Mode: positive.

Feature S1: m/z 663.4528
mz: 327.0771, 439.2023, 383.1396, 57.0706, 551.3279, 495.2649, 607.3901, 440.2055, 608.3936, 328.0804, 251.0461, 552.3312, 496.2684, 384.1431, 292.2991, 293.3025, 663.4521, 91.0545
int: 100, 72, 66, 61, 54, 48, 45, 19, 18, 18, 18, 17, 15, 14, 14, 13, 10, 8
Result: Composition C42H64O4P+; not identified further. RT 5.1 min.

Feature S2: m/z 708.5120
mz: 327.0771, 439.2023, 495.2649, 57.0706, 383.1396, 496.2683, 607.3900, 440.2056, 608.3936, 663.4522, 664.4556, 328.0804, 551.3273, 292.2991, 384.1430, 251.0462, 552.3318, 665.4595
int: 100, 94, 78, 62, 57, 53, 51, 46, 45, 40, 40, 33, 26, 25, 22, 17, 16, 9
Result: Fragments with one fitting formula: 57.0706 C4H9+. No formula scored well. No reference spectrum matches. RT 5.1 min.

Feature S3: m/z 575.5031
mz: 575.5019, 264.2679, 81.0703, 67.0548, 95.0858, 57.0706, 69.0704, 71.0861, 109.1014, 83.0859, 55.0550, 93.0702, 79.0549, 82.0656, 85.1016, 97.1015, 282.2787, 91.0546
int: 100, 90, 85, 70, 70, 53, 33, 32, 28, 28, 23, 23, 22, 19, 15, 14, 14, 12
ion: C37H67O4+ (precursor), -, C6H9+, C5H7+, C7H11+, C4H9+, C5H9+, C5H11+, C8H13+, C6H11+, C4H7+, C7H9+, C6H7+, -, C6H13+, C7H13+, -, C7H7+
Result: Tentative composition C37H67O4+. This spectrum alone may not be enough to confirm it. RT 5.1 min.

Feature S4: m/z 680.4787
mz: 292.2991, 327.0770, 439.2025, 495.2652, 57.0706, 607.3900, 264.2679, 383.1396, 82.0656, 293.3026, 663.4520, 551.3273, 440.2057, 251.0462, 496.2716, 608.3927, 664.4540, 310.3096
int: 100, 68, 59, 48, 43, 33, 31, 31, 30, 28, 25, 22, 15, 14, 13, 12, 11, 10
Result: Tentative composition C42H67NO4P+. RT 5.1 min.

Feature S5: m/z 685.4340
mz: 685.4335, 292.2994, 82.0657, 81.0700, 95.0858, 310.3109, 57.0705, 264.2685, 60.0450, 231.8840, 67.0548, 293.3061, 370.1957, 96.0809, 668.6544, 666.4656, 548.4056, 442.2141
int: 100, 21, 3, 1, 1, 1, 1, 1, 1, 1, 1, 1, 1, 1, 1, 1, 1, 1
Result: Tentative composition C42H63NaO4P+. This ion alone may not settle the call. RT 5.1 min.

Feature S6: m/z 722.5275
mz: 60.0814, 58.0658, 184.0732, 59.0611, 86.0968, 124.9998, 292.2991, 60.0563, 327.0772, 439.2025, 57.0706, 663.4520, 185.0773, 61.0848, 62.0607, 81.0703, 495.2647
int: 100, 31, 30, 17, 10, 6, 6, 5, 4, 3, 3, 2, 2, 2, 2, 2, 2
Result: Fragments with one fitting formula: 86.0968 C5H12N+, 60.0814 C3H10N+, 59.0611 C2H7N2+, 58.0658 C3H8N+. No formula scored well. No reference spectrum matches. RT 5.1 min.

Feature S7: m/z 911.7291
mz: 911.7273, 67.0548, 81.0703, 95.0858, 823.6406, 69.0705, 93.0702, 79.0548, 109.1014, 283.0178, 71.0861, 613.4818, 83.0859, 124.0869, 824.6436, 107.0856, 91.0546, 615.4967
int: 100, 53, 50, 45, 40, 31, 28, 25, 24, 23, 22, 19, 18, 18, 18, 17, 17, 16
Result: Fragments with one fitting formula: 124.0869 C6H10N3+, 109.1014 C8H13+, 107.0856 C8H11+, 95.0858 C7H11+, 93.0702 C7H9+, 91.0546 C7H7+, 83.0859 C6H11+, 81.0703 C6H9+, 79.0548 C6H7+, 71.0861 C5H11+, 69.0705 C5H9+, 67.0548 C5H7+. No formula scored well. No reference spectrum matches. RT 5.1 min.

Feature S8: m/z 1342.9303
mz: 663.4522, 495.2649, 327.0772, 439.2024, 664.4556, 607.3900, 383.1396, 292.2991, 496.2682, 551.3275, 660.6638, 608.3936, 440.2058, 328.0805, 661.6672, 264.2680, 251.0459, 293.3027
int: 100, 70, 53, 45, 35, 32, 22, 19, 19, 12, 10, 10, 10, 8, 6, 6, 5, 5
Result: Composition C84H130NO8P2+; not identified further. This ion alone may not settle the call. RT 5.1 min.

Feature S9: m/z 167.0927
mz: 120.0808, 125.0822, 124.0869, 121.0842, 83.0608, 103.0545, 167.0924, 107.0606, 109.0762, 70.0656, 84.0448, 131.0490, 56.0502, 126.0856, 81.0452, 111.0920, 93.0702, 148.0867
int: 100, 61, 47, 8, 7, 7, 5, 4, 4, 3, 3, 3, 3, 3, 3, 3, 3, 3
ion: -, C5H9N4+ loss of C2H2O, C6H10N3+ loss of HNCO, -, C4H7N2+ loss of C3H4N2O, -, C7H11N4O+ (precursor), C6H7N2+ loss of CH4N2O, C6H9N2+ loss of CH2N2O, -, -, -, -, -, -, -, -, -
Result: Composition C7H11N4O+; not identified further. RT 5.1 min.

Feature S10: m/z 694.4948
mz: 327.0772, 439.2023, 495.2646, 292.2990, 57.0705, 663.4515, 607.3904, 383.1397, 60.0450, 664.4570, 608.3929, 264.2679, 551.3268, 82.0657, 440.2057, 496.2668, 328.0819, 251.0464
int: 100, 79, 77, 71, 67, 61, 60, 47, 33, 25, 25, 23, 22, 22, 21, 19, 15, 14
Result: Fragments with one fitting formula: 82.0657 C5H8N+, 60.0450 C2H6NO+, 57.0705 C4H9+. No formula scored well. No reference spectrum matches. RT 5.1 min.

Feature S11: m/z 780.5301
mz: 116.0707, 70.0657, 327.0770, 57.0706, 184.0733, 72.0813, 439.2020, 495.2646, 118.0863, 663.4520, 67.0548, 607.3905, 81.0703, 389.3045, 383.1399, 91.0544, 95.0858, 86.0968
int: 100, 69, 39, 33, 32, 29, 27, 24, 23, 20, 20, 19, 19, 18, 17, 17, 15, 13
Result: Fragments with one fitting formula: 118.0863 C5H12NO2+, 116.0707 C5H10NO2+, 95.0858 C7H11+, 91.0544 C7H7+, 86.0968 C5H12N+, 81.0703 C6H9+, 72.0813 C4H10N+, 70.0657 C4H8N+, 67.0548 C5H7+, 57.0706 C4H9+. No formula scored well. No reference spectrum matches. RT 5.1 min.

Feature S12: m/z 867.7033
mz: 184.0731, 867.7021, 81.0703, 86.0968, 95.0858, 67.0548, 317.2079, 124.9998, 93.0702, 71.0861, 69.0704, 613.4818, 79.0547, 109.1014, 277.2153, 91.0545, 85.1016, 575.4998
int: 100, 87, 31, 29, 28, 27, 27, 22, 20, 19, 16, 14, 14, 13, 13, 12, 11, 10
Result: Fragments with one fitting formula: 109.1014 C8H13+, 95.0858 C7H11+, 93.0702 C7H9+, 91.0545 C7H7+, 86.0968 C5H12N+, 85.1016 C6H13+, 81.0703 C6H9+, 79.0547 C6H7+, 71.0861 C5H11+, 69.0704 C5H9+, 67.0548 C5H7+. No formula scored well. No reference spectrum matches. RT 5.1 min.

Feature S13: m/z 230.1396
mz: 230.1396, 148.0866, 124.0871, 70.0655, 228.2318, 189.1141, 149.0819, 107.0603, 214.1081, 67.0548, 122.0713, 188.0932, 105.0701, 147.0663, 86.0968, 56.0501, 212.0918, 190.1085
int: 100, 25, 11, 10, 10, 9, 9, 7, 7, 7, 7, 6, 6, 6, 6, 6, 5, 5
ion: C12H16N5+ (precursor), C8H10N3+ loss of C4H6N2, C6H10N3+ loss of C6H6N2, C4H8N+ loss of C8H8N4, -, C10H13N4+ loss of C2H3N, C7H9N4+ loss of C5H7N, C6H7N2+ loss of C6H9N3, -, C5H7+ loss of C7H9N5, C6H8N3+ loss of C6H8N2, C9H10N5+ loss of C3H6, C8H9+ loss of C4H7N5, C7H7N4+ loss of C5H9N, C5H12N+ loss of C7H4N4, C3H6N+ loss of C9H10N4, -, C9H12N5+ loss of C3H4
Result: Tentative composition C12H16N5+. A better scan would help confirm this. RT 5.1 min.

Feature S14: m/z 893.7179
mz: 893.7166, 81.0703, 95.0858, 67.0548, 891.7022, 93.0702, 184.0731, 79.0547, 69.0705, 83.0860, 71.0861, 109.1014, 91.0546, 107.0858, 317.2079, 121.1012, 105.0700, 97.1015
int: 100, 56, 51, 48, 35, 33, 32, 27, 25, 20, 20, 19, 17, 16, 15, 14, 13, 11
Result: Fragments with one fitting formula: 121.1012 C9H13+, 109.1014 C8H13+, 107.0858 C8H11+, 105.0700 C8H9+, 97.1015 C7H13+, 95.0858 C7H11+, 93.0702 C7H9+, 91.0546 C7H7+, 83.0860 C6H11+, 81.0703 C6H9+, 79.0547 C6H7+, 71.0861 C5H11+, 69.0705 C5H9+, 67.0548 C5H7+. No formula scored well. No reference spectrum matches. RT 5.2 min.

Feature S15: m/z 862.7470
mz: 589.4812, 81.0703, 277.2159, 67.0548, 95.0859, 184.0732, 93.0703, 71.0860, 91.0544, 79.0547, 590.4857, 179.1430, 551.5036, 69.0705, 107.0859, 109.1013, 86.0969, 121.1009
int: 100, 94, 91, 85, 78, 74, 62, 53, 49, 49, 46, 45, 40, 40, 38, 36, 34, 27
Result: Fragments with one fitting formula: 121.1009 C9H13+, 109.1013 C8H13+, 107.0859 C8H11+, 95.0859 C7H11+, 93.0703 C7H9+, 91.0544 C7H7+, 86.0969 C5H12N+, 81.0703 C6H9+, 79.0547 C6H7+, 71.0860 C5H11+, 69.0705 C5H9+, 67.0548 C5H7+. No formula scored well. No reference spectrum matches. RT 5.2 min.

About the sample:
Instrument: Q Exactive Plus
Sample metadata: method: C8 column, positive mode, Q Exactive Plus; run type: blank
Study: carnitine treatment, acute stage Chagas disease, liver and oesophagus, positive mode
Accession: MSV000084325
